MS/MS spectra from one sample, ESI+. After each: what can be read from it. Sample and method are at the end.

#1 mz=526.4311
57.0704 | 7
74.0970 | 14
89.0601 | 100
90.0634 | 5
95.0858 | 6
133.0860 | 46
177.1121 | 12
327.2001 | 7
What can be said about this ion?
Best ion formula, uncertain: C27H60NO8+. Class: Organooxygen compounds. Estimated probability 0.62. RT = 745 s.
Chance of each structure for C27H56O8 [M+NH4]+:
  CCCCCCCCCCCCCOCCOCCOCCOCCOCCOCCOCCO (0.24)
  CC(C)CCCCCCCCCCOCCOCCOCCOCCOCCOCCOCCO (0.03)
  CCCCCCCCCCCC(C)OCCOCCOCCOCCOCCOCCOCCO (in silico) (0.03)
  something else (0.70)
Peak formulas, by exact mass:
  m/z 95.0858 C7H11+
  m/z 57.0704 C4H9+

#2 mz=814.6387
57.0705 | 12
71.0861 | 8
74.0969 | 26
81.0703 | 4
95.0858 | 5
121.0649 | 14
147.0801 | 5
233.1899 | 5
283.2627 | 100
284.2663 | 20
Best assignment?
Best ion formula, uncertain: C46H88NO10+. Estimated probability 0.75. RT = 757 s.
Peak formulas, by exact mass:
  m/z 283.2627 C18H35O2+
  m/z 233.1899 C16H25O+
  m/z 147.0801 C10H11O+
  m/z 121.0649 C8H9O+
  m/z 95.0858 C7H11+
  m/z 81.0703 C6H9+
  m/z 71.0861 C5H11+
  m/z 57.0705 C4H9+

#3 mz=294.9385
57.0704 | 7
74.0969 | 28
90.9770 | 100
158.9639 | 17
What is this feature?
Likely inorganic or metal-containing ion. Estimated probability 0.80. RT = 756 s

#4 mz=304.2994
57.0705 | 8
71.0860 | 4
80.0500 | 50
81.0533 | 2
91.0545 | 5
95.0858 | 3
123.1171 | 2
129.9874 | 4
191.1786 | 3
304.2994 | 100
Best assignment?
[M]+ of C21H38N; a weak lead is Benzododecinium, CCCCCCCCCCCC[N+](C)(C)Cc1ccccc1 or something close to it. Estimated probability 0.67. RT = 745 s.
Chance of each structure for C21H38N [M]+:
  Benzododecinium, CCCCCCCCCCCC[N+](C)(C)Cc1ccccc1 (0.67)
  Cetylpyridinium, CCCCCCCCCCCCCCCC[n+]1ccccc1 (0.06)
  something else (0.27)
Peak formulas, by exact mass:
  m/z 304.2994 precursor
  m/z 95.0858 C7H11+
  m/z 91.0545 C7H7+
  m/z 80.0500 C5H6N+
  m/z 71.0860 C5H11+
  m/z 57.0705 C4H9+

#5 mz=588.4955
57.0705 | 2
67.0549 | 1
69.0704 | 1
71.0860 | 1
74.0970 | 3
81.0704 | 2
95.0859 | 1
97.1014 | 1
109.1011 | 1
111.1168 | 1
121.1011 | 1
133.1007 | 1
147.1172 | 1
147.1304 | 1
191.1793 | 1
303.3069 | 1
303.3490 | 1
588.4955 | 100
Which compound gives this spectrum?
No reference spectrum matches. Formula: undetermined. By mass alone: 111.1168 C8H15+, 109.1011 C8H13+, 97.1014 C7H13+, 95.0859 C7H11+, 81.0704 C6H9+, 71.0860 C5H11+, 69.0704 C5H9+. RT = 748 s

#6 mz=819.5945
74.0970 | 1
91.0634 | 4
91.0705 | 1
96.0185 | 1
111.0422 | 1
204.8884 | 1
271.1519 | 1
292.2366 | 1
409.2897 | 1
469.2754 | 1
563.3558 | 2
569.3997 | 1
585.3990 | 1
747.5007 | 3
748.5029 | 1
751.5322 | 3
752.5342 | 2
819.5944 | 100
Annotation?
Ion formula C46H84NaO10+; adduct and structure open. This ion alone may not settle the call. RT = 746 s

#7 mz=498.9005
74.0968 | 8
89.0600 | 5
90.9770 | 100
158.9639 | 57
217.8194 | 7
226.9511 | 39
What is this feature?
Reads as salt cluster ion (C7H3O10F6Na6+). Estimated probability 0.96. RT = 756 s

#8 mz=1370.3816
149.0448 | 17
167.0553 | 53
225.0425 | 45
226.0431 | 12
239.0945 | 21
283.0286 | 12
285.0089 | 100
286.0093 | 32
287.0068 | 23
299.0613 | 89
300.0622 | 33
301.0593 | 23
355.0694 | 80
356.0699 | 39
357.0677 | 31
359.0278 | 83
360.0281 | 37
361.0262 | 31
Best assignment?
Likely siloxane background ion. Estimated probability 0.95. RT = 754 s

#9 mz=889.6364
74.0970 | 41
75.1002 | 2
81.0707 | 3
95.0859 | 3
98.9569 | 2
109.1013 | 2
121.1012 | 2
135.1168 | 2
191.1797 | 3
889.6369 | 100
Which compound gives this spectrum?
Best ion formula, uncertain: C50H90NaO11+. This ion alone may not settle the call. RT = 749 s

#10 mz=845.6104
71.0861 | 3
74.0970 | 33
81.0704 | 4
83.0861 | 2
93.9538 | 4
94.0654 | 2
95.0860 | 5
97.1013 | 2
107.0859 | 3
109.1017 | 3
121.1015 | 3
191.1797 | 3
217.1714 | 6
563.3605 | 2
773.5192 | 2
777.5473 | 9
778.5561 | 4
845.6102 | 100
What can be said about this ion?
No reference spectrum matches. Formula: undetermined. By mass alone: 109.1017 C8H13+, 107.0859 C8H11+, 97.1013 C7H13+, 95.0860 C7H11+, 94.0654 C6H8N+, 81.0704 C6H9+. RT = 750 s

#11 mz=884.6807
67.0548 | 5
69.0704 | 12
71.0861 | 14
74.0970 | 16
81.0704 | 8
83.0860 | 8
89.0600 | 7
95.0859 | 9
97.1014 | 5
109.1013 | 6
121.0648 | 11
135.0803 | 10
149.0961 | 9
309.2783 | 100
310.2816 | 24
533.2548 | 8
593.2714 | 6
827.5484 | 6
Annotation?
C50H94NO11+; most likely C50H90O11 as [M+NH4]+. No structure assigned. Estimated probability 0.77. RT = 753 s.
Chance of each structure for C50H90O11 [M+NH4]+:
  CCCCCCCCC=CCCCCCCCC(=O)OCCOCCOCCOCCOCCOCCOCCOCCOCCOc1ccc(CCCCCCCC)cc1 (in silico) (0.20)
  something else (0.80)
Peak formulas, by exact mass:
  m/z 309.2783 C20H37O2+
  m/z 135.0803 C9H11O+
  m/z 121.0648 C8H9O+
  m/z 109.1013 C8H13+
  m/z 97.1014 C7H13+
  m/z 95.0859 C7H11+
  m/z 83.0860 C6H11+
  m/z 81.0704 C6H9+
  m/z 71.0861 C5H11+
  m/z 69.0704 C5H9+
  m/z 67.0548 C5H7+

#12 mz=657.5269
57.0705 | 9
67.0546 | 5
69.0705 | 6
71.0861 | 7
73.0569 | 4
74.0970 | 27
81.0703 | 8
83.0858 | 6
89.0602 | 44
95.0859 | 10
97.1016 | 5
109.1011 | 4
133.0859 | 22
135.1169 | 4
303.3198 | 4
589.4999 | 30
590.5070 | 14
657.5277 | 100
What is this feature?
C36H74NaO8+; most likely C36H74O8 as [M+Na]+. No structure assigned. This ion alone may not settle the call. Estimated probability 0.89. RT = 748 s.
Peak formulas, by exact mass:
  m/z 657.5277 precursor
  m/z 109.1011 C8H13+
  m/z 97.1016 C7H13+
  m/z 95.0859 C7H11+
  m/z 83.0858 C6H11+
  m/z 81.0703 C6H9+
  m/z 71.0861 C5H11+
  m/z 69.0705 C5H9+
  m/z 67.0546 C5H7+
  m/z 57.0705 C4H9+

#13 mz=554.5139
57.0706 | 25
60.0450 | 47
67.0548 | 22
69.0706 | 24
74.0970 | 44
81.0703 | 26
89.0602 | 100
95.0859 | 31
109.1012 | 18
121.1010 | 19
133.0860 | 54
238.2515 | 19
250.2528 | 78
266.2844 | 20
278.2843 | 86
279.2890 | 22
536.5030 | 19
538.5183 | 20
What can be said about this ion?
C34H68NO4+; most likely C34H67NO4 as [M+H]+. No structure assigned. Estimated probability 0.88. RT = 749 s.
Peak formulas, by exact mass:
  m/z 536.5030 C34H66NO3+ loss of H2O
  m/z 278.2843 C19H36N+
  m/z 266.2844 C18H36N+
  m/z 250.2528 C17H32N+
  m/z 109.1012 C8H13+
  m/z 95.0859 C7H11+
  m/z 81.0703 C6H9+
  m/z 74.0970 C4H12N+
  m/z 69.0706 C5H9+
  m/z 67.0548 C5H7+
  m/z 60.0450 C2H6NO+
  m/z 57.0706 C4H9+

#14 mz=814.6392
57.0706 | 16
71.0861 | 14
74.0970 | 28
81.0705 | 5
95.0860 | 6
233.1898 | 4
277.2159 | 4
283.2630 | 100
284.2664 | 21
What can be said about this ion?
Best ion formula, uncertain: C46H88NO10+. Estimated probability 0.75. RT = 751 s.
Peak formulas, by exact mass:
  m/z 283.2630 C18H35O2+
  m/z 277.2159 C18H29O2+
  m/z 233.1898 C16H25O+
  m/z 95.0860 C7H11+
  m/z 81.0705 C6H9+
  m/z 71.0861 C5H11+
  m/z 57.0706 C4H9+

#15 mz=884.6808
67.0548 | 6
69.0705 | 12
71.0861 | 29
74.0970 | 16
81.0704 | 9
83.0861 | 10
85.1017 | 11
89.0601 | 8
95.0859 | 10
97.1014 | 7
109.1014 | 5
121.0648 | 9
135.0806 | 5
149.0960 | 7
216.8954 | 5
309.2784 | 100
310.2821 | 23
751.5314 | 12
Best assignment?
C50H94NO11+; most likely C50H90O11 as [M+NH4]+. No structure assigned. Estimated probability 0.78. RT = 747 s.
Chance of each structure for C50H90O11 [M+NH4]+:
  CCCCCCCCC=CCCCCCCCC(=O)OCCOCCOCCOCCOCCOCCOCCOCCOCCOc1ccc(CCCCCCCC)cc1 (in silico) (0.20)
  something else (0.80)
Peak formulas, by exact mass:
  m/z 309.2784 C20H37O2+
  m/z 135.0806 C9H11O+
  m/z 121.0648 C8H9O+
  m/z 109.1014 C8H13+
  m/z 97.1014 C7H13+
  m/z 95.0859 C7H11+
  m/z 85.1017 C6H13+
  m/z 83.0861 C6H11+
  m/z 81.0704 C6H9+
  m/z 71.0861 C5H11+
  m/z 69.0705 C5H9+
  m/z 67.0548 C5H7+

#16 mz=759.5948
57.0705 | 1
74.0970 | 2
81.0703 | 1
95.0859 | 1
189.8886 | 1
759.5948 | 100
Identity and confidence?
Best ion formula, uncertain: C41H84NaO10+. This ion alone may not settle the call. RT = 753 s

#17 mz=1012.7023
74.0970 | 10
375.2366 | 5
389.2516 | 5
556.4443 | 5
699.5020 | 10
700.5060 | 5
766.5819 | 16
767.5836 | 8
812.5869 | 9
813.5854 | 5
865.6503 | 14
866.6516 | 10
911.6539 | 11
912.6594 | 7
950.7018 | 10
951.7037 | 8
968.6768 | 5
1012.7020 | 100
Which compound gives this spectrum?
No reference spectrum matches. Formula: undetermined. By mass alone: 74.0970 C4H12N+. RT = 753 s

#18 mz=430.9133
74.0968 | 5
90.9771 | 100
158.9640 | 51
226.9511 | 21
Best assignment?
Reads as salt cluster ion (C6H6O12Na7+). Estimated probability 0.84. RT = 751 s

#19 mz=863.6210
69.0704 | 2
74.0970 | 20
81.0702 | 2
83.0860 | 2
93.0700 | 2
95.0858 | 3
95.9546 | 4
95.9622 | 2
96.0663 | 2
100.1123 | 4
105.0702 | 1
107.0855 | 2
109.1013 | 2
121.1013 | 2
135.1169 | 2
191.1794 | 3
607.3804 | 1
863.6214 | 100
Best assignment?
Ion formula C48H88NaO11+; adduct and structure open. This ion alone may not settle the call. RT = 752 s

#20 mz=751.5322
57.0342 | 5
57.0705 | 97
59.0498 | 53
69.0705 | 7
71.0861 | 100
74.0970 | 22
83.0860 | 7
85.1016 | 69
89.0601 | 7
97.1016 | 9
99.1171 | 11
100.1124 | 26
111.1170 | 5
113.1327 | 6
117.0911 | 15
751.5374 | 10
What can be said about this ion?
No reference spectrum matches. Formula: undetermined. By mass alone: 117.0911 C6H13O2+, 113.1327 C8H17+, 111.1170 C8H15+, 100.1124 C6H14N+, 99.1171 C7H15+, 97.1016 C7H13+, 89.0601 C4H9O2+, 85.1016 C6H13+, 83.0860 C6H11+, 74.0970 C4H12N+, 71.0861 C5H11+. RT = 757 s

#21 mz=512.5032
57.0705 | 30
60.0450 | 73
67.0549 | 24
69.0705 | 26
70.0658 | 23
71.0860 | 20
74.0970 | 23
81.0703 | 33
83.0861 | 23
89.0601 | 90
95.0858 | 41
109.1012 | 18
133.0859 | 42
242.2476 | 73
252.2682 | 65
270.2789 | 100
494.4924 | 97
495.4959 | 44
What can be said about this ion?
Probably Cer 32:0;O2, C32H65NO3, as [M+H]+. Estimated probability 0.83. RT = 755 s.
Peak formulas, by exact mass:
  m/z 494.4924 C32H64NO2+ loss of H2O
  m/z 270.2789 C17H36NO+
  m/z 252.2682 C17H34N+
  m/z 242.2476 C15H32NO+
  m/z 109.1012 C8H13+
  m/z 95.0858 C7H11+
  m/z 83.0861 C6H11+
  m/z 81.0703 C6H9+
  m/z 74.0970 C4H12N+
  m/z 71.0860 C5H11+
  m/z 70.0658 C4H8N+
  m/z 69.0705 C5H9+
  m/z 67.0549 C5H7+
  m/z 60.0450 C2H6NO+
  m/z 57.0705 C4H9+

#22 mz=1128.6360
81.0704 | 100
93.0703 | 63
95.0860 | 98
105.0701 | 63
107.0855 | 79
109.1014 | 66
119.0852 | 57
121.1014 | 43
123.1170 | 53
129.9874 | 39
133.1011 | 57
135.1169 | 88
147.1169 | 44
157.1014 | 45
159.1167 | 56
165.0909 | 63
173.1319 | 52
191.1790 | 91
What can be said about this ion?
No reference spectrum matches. Formula: undetermined. By mass alone: 109.1014 C8H13+, 107.0855 C8H11+, 105.0701 C8H9+, 95.0860 C7H11+, 93.0703 C7H9+, 81.0704 C6H9+. RT = 747 s

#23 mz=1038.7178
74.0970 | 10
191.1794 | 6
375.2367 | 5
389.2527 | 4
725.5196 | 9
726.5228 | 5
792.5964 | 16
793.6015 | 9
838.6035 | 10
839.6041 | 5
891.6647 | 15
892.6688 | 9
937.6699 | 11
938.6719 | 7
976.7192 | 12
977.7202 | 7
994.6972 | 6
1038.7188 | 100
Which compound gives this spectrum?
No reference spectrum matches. Formula: undetermined. By mass alone: 74.0970 C4H12N+. RT = 749 s

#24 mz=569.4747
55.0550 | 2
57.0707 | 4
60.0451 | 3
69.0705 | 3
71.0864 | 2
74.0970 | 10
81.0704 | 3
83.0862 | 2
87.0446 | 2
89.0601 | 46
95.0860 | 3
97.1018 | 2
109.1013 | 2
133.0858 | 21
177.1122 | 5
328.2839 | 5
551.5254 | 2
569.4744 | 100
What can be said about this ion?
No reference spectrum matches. Formula: undetermined. By mass alone: 109.1013 C8H13+, 95.0860 C7H11+, 89.0601 C4H9O2+, 81.0704 C6H9+. RT = 755 s

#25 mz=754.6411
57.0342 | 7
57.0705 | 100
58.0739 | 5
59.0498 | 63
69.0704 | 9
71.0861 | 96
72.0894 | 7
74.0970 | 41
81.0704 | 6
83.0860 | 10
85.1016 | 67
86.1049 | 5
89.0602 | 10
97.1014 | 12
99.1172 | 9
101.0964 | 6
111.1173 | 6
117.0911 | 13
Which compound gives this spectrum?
Best ion formula, uncertain: C41H88NO10+. Estimated probability 0.83. RT = 751 s.
Peak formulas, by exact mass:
  m/z 117.0911 C6H13O2+
  m/z 111.1173 C8H15+
  m/z 101.0964 C6H13O+
  m/z 99.1172 C7H15+
  m/z 97.1014 C7H13+
  m/z 85.1016 C6H13+
  m/z 83.0860 C6H11+
  m/z 81.0704 C6H9+
  m/z 71.0861 C5H11+
  m/z 69.0704 C5H9+
  m/z 59.0498 C3H7O+
  m/z 57.0705 C4H9+
  m/z 57.0342 C3H5O+

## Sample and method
Source given for the study: environmental samples
MS platform: Q Exactive HF
Preparation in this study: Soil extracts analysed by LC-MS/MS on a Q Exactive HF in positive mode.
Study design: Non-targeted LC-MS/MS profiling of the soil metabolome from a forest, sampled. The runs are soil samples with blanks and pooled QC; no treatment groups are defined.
Setting: forest
Method: positive mode LC-MS/MS, Q Exactive HF
Material: forest soil
Study: Tuebingen Forest Soil Meta-Metabolome
Keywords: Soil, Meta-Metabolome
MassIVE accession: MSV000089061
